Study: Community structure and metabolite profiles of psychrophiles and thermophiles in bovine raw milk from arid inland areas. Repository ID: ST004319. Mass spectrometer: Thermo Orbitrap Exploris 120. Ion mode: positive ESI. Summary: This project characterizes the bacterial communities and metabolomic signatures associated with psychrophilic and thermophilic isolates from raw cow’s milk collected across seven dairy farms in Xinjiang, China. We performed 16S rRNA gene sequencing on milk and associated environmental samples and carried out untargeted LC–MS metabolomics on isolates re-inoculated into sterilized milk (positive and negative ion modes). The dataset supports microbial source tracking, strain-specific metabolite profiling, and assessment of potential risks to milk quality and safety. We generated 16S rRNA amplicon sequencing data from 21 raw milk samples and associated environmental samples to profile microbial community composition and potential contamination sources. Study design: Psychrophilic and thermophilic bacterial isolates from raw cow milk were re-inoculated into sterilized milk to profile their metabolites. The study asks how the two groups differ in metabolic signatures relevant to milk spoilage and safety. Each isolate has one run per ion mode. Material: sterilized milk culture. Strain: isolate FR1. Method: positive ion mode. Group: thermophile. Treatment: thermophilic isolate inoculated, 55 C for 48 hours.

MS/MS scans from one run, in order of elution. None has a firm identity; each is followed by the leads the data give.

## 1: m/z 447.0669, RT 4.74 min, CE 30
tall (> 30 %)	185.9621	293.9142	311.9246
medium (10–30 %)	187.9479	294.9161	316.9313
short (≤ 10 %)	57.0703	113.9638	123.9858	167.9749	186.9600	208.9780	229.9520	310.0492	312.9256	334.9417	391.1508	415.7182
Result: Reads as inorganic or metal-containing ion. (p = 0.80) The spectrum may be mixed.

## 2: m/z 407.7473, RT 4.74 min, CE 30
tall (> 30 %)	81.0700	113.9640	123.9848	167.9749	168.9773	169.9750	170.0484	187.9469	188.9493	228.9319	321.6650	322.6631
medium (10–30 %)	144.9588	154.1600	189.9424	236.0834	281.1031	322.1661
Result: Reads as inorganic or metal-containing ion. (p = 0.65) The spectrum may be mixed.

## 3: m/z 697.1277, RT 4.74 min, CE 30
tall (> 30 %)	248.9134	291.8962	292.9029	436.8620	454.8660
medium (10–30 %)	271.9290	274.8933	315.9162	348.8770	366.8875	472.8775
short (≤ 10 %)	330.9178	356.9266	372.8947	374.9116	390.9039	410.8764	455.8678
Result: Reads as inorganic or metal-containing ion. (p = 0.80)

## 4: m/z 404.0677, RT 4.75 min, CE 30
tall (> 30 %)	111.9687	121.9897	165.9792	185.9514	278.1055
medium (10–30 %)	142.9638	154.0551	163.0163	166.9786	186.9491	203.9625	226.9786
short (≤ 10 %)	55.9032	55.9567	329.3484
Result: Reads as inorganic or metal-containing ion. (p = 0.65)

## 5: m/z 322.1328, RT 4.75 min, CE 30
tall (> 30 %)	112.0396 [C5H6NO2+]	113.0236 [C5H5O3+]	130.0502 [C5H8NO3+]
medium (10–30 %)	57.0700 [C4H9+]	71.0858 [C5H11+]	128.0346 [C5H6NO3+]
short (≤ 10 %)	81.0703	84.0447	85.0288 [C4H5O2+]	102.0914	123.1174	131.0540	202.1075	210.0073 [C5H8NO6S+]	219.1758
Result: Tentative composition C13H24NO6S+. The call may need more than this one scan. (p = 0.72)

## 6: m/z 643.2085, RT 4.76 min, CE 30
tall (> 30 %)	202.9631	220.9731	320.9785
medium (10–30 %)	71.0861 [C5H11+]	185.0622 [C7H14NaO2S+]	279.1476	363.7901	400.9337	418.9428
Result: Ion C24H44NaO14S2+, likely [2M+Na]+ of C12H22O7S; structure open. Likely class: Fatty Acyls. Another ion of the same compound would help confirm this. (p = 0.89)

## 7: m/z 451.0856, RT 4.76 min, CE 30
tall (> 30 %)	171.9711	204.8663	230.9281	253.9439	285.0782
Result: Reads as inorganic or metal-containing ion. (p = 0.65)

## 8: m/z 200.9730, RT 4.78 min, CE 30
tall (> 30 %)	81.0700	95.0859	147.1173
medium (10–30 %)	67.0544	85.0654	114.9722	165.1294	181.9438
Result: Losses from the precursor: C3H2O3 to 114.9722. Formula: undetermined. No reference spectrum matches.

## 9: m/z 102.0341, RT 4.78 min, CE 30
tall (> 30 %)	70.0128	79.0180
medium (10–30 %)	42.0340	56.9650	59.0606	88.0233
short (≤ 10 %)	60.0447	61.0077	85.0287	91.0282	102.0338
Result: Formula: undetermined. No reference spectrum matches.

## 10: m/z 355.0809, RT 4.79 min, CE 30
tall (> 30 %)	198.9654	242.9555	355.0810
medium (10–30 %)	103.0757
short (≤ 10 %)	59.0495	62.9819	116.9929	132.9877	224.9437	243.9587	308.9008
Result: Small ions: 103.0757 C5H11O2+. Formula: undetermined. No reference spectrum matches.

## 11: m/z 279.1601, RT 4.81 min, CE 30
tall (> 30 %)	149.0236 [C8H5O3+]
medium (10–30 %)	236.4048
short (≤ 10 %)	64.8693	102.3505	170.6477	219.3686	233.1465
Result: Composition C16H23O4+; not identified further. Likely class: Benzene and substituted derivatives. This scan alone may not settle the call. (p = 0.98).
Possible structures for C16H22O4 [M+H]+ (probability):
- Diisobutyl phthalate, CC(C)COC(=O)c1ccccc1C(=O)OCC(C)C 0.30
- Dibutyl phthalate, CCCCOC(=O)c1ccccc1C(=O)OCCCC 0.07
- Octyl hydrogen phthalate, CCCCCCCCOC(=O)c1ccccc1C(=O)O 0.06
- MEHP, CCCCC(CC)COC(=O)c1ccccc1C(=O)O 0.05
- other 0.52

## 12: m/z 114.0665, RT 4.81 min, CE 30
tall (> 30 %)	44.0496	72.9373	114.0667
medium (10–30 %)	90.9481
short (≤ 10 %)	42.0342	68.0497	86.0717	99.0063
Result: Tentative composition C4H8N3O+. The call may need more than this one scan. The spectrum may be mixed.

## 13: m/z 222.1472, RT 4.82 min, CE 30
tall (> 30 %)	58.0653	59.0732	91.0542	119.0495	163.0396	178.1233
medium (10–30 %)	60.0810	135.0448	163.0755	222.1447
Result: Tentative composition C11H21NNaO2+. The spectrum may be mixed.

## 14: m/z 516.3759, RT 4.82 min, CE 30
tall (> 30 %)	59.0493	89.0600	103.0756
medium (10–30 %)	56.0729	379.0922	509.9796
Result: Small ions: 103.0756 C5H11O2+, 89.0600 C4H9O2+, 59.0493 C3H7O+. Possible markers: 89.0600 (polyethylene glycol unit). Formula: undetermined. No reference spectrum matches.

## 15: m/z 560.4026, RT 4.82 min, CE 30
tall (> 30 %)	89.0601 [C4H9O2+]	103.0760 [C5H11O2+]	133.0866 [C6H13O3+]
medium (10–30 %)	73.0292 [C3H5O2+]	147.1019 [C7H15O3+]	207.0343	500.1913
Result: Tentative composition C26H58NO11+. (p = 0.71)

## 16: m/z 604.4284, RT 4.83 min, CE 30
tall (> 30 %)	89.0600 [C4H9O2+]	103.0756 [C5H11O2+]
medium (10–30 %)	101.0606 [C5H9O2+]	133.0863 [C6H13O3+]	147.1023 [C7H15O3+]	152.8209	280.1566	330.0864
Result: Ion C28H62NO12+, likely [M+NH4]+ of C28H58O12; structure open. Likely class: Organooxygen compounds. (p = 0.89)

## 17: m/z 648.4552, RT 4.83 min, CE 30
tall (> 30 %)	89.0599 [C4H9O2+]	103.0758 [C5H11O2+]
medium (10–30 %)	89.0542	101.0600 [C5H9O2+]	114.0760	133.0865 [C6H13O3+]	147.1024 [C7H15O3+]	444.9211
Result: Ion C30H66NO13+, likely [M+NH4]+ of C30H62O13; structure open. Likely class: Organooxygen compounds. (p = 0.83)

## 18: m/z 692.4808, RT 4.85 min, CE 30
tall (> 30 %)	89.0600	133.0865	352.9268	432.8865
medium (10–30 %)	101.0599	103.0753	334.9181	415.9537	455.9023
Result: Small ions: 133.0865 C6H13O3+, 103.0753 C5H11O2+, 101.0599 C5H9O2+, 89.0600 C4H9O2+. Possible markers: 133.0865 (polyethylene glycol unit), 89.0600 (polyethylene glycol unit). Formula: undetermined. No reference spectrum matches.

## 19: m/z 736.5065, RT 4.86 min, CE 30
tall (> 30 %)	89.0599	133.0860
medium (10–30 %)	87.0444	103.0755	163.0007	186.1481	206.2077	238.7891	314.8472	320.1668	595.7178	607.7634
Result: Small ions: 133.0860 C6H13O3+, 103.0755 C5H11O2+, 89.0599 C4H9O2+, 87.0444 C4H7O2+. Possible markers: 133.0860 (polyethylene glycol unit), 89.0599 (polyethylene glycol unit). Formula: undetermined. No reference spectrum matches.

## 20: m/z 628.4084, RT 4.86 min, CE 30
tall (> 30 %)	114.1281 [C7H16N+]
short (≤ 10 %)	115.1319	233.1274	346.2146
Result: [M+H]+ of C34H53N5O6; a weak lead is CCC(C)C1NC(=O)C2C(CCN2C(=O)C(NC(=O)C(CC(C)C)N(C)C)C(C)CC)Oc2ccc(OC)c(c2)C=CNC1=O or something close to it. Likely class: Carboxylic acids and derivatives. (p = 0.52).
Possible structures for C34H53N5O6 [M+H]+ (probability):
- CCC(C)C1NC(=O)C2C(CCN2C(=O)C(NC(=O)C(C(C)CC)N(C)C)C(C)CC)Oc2ccc(OC)c(c2)C=CNC1=O 0.13
- CCC(C)C1NC(=O)C2C(CCN2C(=O)C(NC(=O)C(N(C)C)C(C)(C)C)C(C)CC)Oc2ccc(OC)c(c2)C=CNC1=O 0.04
- CCC(C)C1NC(=O)C2C(CCN2C(=O)C(NC(=O)C(CC(C)C)N(C)C)C(C)CC)Oc2ccc(OC)c(c2)C=CNC1=O 0.03
- other 0.80

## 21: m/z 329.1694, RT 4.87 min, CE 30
tall (> 30 %)	72.0810 [C4H10N+]
medium (10–30 %)	91.0545 [C7H7+]
short (≤ 10 %)	284.1115 [C17H18NOS+ (loss of C2H7N)]	312.2894
Result: Ion C19H25N2OS+, likely [M+H]+ of C19H24N2OS; structure open. (p = 0.86)

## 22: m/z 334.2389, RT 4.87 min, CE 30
tall (> 30 %)	219.1751 [C15H23O+]
medium (10–30 %)	116.0710 [C5H10NO2+]
short (≤ 10 %)	70.0655	81.0701	102.0917 [C5H12NO+]	123.1172 [C9H15+]	143.0948	184.1344	193.1391	202.1080	220.1785
Result: Ion C20H32NO3+, likely [M+H]+ of C20H31NO3; structure open. (p = 0.89) The spectrum may be mixed.
Possible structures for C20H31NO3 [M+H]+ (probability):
- CC(C)(C)c1cc(CN2CCCC2C(=O)O)cc(C(C)(C)C)c1O (in silico) 0.17
- CC(C)(C)c1cc(CN2CCCC2C(=O)O)c(O)c(C(C)(C)C)c1 0.04
- other 0.79

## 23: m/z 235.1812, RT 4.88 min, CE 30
tall (> 30 %)	86.0967 [C5H12N+]
short (≤ 10 %)	95.5588	97.6462	102.2559	201.4928	220.2560	220.3666	224.4626	235.1797 [precursor]
Result: Ion C14H23N2O+, likely [M+H]+ of C14H22N2O; structure open. This scan alone may not settle the call. (p = 0.81)

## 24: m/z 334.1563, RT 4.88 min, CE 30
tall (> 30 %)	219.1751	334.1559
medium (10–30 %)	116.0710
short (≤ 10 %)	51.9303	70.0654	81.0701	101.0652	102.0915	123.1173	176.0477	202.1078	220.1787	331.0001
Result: Small ions: 123.1173 C9H15+, 116.0710 C5H10NO2+, 102.0915 C5H12NO+. Formula: undetermined. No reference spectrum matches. The spectrum may be mixed.

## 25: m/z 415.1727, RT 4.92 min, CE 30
tall (> 30 %)	154.0504 [C7H8NO3+]	168.0659 [C8H10NO3+]	194.0461 [C9H8NO4+]
medium (10–30 %)	182.0816 [C9H12NO3+]	208.0613 [C10H10NO4+]	240.0881 [C11H14NO5+]	293.1128
short (≤ 10 %)	57.0704 [C4H9+]	80.1006	86.1201	103.8663
Result: Tentative composition C18H27N2O9+. Another ion of the same compound would help confirm this. (p = 0.74)
